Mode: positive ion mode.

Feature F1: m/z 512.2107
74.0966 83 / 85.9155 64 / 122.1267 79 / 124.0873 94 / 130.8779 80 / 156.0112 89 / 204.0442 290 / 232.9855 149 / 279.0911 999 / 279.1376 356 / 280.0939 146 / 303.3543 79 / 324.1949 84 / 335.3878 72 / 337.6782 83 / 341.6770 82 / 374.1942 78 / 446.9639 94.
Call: Fragments with one fitting formula: 124.0873 C6H10N3+, 74.0966 C4H12N+. It comes off at 2.5 min.

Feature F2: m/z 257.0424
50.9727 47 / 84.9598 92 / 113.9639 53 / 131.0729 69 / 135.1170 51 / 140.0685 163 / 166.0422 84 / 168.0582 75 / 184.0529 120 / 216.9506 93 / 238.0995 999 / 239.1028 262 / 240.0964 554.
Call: Best ion formula, uncertain: C9H14KO6+. Another ion of the same compound would help confirm this. Much of the strong signal is not assigned to this ion. It comes off at 2.9 min.

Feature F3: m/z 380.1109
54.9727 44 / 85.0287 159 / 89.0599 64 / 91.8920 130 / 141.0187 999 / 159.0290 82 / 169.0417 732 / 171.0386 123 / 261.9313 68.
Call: Fragments with one fitting formula: 159.0290 C6H7O5+, 141.0187 C6H5O4+, 89.0599 C4H9O2+, 85.0287 C4H5O2+. It comes off at 3.0 min.

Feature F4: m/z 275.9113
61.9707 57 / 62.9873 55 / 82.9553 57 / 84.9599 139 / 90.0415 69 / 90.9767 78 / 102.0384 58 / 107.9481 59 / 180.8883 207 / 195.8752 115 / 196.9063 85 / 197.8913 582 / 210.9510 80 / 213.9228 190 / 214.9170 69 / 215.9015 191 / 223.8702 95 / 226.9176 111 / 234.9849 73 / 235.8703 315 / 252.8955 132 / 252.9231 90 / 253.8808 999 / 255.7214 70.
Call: Reads as inorganic or metal-containing ion. It comes off at 8.4 min.

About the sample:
Organism or sample type: Homo sapiens
MS platform: Q Exactive
Material: serum
Project: U19 T1000 Serum Untargeted Metabolomics
Repository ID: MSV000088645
